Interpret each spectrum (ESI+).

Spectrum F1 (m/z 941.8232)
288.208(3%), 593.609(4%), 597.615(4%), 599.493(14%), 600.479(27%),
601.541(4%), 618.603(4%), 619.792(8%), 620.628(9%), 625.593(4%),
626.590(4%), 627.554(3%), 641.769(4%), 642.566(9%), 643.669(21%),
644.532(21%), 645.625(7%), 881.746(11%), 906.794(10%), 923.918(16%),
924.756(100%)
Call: Ion formula probably C59H109N2O6+. Another ion of the same compound would help confirm this. Retention time: 1660 s.

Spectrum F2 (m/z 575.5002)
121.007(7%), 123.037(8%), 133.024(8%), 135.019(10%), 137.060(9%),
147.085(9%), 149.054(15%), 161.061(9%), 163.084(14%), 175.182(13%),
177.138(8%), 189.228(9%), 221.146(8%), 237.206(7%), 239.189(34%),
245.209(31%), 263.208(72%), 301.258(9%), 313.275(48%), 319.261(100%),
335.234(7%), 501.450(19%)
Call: Ion formula probably C37H67O4+. Retention time: 1650 s.

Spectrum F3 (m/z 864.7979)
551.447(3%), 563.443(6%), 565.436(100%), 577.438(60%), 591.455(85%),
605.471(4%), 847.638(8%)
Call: Composition C54H106NO6+; not identified further. This scan alone may not settle the call. Some main peaks are unassigned, so the spectrum may be mixed. Retention time: 1682 s.

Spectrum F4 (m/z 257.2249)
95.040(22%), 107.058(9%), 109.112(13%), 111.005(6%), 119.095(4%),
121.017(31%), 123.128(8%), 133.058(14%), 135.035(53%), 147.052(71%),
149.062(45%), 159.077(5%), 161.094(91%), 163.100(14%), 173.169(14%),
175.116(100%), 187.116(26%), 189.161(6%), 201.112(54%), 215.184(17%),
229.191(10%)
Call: Ion formula probably C19H29+. This scan alone may not settle the call. Some main peaks are unassigned, so the spectrum may be mixed. Retention time: 1691 s.

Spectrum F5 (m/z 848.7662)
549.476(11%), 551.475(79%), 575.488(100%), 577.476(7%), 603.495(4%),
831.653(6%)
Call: Ion formula probably C53H102NO6+. (p = 0.82). Retention time: 1653 s.
Fragment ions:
  m/z 575.488 C36H65NO4+•
  m/z 549.476 C34H63NO4+•

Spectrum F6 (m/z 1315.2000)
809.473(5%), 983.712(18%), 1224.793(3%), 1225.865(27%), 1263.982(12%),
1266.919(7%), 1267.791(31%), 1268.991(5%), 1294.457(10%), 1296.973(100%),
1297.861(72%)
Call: Ion formula probably C90H156NO4+. Another ion of the same compound would help confirm this. Some main peaks are unassigned, so the spectrum may be mixed. Retention time: 1689 s.

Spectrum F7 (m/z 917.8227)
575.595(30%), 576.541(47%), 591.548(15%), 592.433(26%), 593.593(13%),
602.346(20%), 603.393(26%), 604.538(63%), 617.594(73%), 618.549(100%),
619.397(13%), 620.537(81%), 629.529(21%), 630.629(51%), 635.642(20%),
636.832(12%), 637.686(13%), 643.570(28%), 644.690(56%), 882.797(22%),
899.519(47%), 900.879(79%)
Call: Ion formula probably C57H109N2O6+. Another ion of the same compound would help confirm this. Retention time: 1679 s.

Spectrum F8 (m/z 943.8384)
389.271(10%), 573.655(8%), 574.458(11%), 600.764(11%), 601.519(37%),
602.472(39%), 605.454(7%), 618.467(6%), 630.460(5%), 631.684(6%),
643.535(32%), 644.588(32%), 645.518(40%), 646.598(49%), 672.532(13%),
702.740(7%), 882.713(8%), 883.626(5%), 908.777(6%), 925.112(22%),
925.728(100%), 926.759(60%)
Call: Composition C59H111N2O6+; not identified further. Another ion of the same compound would help confirm this. Retention time: 1677 s.

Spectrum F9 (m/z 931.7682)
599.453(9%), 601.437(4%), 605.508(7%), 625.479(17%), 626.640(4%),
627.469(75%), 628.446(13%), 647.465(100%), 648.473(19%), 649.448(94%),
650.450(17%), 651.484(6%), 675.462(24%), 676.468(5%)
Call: Composition C59H104NaO6+; not identified further. This scan alone may not settle the call. Retention time: 1667 s.

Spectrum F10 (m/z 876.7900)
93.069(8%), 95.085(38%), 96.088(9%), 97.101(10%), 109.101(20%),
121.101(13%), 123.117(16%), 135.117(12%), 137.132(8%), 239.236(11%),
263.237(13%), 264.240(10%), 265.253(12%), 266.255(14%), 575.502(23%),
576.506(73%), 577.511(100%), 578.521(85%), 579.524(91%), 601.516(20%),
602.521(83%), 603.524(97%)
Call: Ion formula probably C55H104NO6+. The selected precursor is its M+2 isotope peak. Retention time: 1655 s.

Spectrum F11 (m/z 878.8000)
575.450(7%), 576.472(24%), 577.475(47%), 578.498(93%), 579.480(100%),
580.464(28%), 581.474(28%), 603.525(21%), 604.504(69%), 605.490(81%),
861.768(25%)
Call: Ion formula probably C55H106NO6+. The selected precursor is its M+2 isotope peak. Retention time: 1679 s.

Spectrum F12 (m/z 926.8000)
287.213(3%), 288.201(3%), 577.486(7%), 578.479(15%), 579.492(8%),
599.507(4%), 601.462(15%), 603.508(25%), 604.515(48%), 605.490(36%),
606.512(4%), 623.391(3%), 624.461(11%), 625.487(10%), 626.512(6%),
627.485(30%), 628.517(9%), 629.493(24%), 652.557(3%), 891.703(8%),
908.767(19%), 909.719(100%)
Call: Ion formula probably C59H106NO6+. The selected precursor is its M+2 isotope peak. Retention time: 1648 s.

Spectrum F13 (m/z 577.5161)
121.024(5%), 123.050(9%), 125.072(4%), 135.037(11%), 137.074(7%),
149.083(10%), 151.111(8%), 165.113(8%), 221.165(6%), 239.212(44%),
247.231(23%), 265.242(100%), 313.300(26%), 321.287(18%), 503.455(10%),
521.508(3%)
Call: Composition C37H69O4+; not identified further. This scan alone may not settle the call. Some main peaks are unassigned, so the spectrum may be mixed. Retention time: 1673 s.

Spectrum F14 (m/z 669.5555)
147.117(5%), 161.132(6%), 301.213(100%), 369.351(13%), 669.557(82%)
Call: Tentatively the lipid CE 18:3 (C45H74O2, [M+Na]+). (p = 0.55). Retention time: 1665 s.
Fragment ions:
  m/z 669.557 C45H74NaO2+ (precursor)
  m/z 369.351 C27H45+
  m/z 301.213 C18H30NaO2+
  m/z 161.132 C12H17+
  m/z 147.117 C11H15+

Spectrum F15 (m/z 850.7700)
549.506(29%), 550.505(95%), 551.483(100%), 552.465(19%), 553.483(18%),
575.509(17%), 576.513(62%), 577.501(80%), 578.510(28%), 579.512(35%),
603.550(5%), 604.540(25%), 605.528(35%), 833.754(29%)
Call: Ion formula probably C53H102NO6+. The selected precursor is its M+2 isotope peak. Retention time: 1646 s.

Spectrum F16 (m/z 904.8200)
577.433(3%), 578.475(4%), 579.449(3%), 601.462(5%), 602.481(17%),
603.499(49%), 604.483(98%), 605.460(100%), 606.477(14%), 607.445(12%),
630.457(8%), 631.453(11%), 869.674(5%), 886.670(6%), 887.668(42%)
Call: Ion formula probably C57H108NO6+. The selected precursor is its M+2 isotope peak. Retention time: 1674 s.

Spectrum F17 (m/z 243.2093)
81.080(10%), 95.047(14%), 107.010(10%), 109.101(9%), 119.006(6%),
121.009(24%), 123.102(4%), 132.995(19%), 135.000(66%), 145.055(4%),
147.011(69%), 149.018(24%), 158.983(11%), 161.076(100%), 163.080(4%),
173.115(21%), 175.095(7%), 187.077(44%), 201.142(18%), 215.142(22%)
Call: Composition C18H27+; not identified further. This scan alone may not settle the call. Some main peaks are unassigned, so the spectrum may be mixed. Retention time: 1690 s.

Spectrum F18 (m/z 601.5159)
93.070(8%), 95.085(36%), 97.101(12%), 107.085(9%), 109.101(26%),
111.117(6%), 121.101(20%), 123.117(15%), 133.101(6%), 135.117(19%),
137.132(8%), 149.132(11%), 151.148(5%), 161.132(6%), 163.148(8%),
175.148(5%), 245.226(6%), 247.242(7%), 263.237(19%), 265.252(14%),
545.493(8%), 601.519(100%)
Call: Ion formula probably C39H69O4+. (p = 0.85). Retention time: 1650 s.
Fragment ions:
  m/z 601.519 C39H69O4+ (precursor)
  m/z 545.493 C36H65O3+ (C3H4O lost)
  m/z 265.252 C18H33O+
  m/z 263.237 C18H31O+
  m/z 247.242 C18H31+
  m/z 245.226 C18H29+
  m/z 175.148 C13H19+
  m/z 163.148 C12H19+
  m/z 161.132 C12H17+
  m/z 151.148 C11H19+
  m/z 149.132 C11H17+
  m/z 137.132 C10H17+
  m/z 135.117 C10H15+
  m/z 133.101 C10H13+
  m/z 123.117 C9H15+
  m/z 121.101 C9H13+
  m/z 111.117 C8H15+
  m/z 109.101 C8H13+
  m/z 107.085 C8H11+
  m/z 97.101 C7H13+
  m/z 95.085 C7H11+
  m/z 93.070 C7H9+

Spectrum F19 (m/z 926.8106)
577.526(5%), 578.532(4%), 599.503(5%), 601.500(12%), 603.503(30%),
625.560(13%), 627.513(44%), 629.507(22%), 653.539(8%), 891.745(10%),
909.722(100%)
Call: Composition C59H108NO6+; not identified further. This scan alone may not settle the call. Some main peaks are unassigned, so the spectrum may be mixed. Retention time: 1656 s.

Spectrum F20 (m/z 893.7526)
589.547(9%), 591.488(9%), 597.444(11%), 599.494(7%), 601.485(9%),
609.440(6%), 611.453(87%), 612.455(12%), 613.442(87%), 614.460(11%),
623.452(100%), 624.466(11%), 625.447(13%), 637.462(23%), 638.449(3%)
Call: Ion formula probably C56H102NaO6+. This scan alone may not settle the call. Retention time: 1667 s.

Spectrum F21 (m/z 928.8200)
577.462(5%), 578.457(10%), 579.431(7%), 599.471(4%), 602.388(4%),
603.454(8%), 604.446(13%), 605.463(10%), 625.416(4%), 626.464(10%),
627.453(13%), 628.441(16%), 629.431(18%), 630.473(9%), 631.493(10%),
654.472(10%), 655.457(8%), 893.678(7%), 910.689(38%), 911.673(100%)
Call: Ion formula probably C59H108NO6+. The selected precursor is its M+2 isotope peak. Retention time: 1658 s.

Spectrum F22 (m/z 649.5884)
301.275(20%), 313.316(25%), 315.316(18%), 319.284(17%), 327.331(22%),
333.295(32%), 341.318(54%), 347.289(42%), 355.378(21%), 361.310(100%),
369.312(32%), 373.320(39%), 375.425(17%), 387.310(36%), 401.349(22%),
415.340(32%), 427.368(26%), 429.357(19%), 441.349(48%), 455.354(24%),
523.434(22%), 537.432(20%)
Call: Ion formula probably C45H77O2+. Some main peaks are unassigned, so the spectrum may be mixed. Retention time: 1691 s.

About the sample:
Species: Homo sapiens
Instrument: LTQ Velos ETD
Material: blood plasma
Clinical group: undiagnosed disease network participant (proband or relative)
Method: LC-MS/MS lipidomics positive mode
Project: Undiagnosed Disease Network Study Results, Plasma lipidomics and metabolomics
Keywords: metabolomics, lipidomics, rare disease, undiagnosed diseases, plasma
